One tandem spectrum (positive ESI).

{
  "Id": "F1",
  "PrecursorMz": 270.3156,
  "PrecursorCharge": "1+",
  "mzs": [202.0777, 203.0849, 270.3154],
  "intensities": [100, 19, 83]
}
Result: Best ion formula, uncertain: C18H40N+. Some main peaks are unassigned, so the spectrum may be mixed. Retention time: 2.8 min.

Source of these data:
MS platform: Orbitrap Exploris 480
Study design: An interlaboratory ring trial of LC-MS/MS on dissolved organic matter (DOM) from seawater mixed with a Synechococcus algal extract at defined proportions. The design compares sample mixes of marine DOM and algal extract, with blanks and QC mixes, to test reproducibility across laboratories.
This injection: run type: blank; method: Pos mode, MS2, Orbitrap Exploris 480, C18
Project: DOM Interlab Ring Trial LCMS - Lab 26
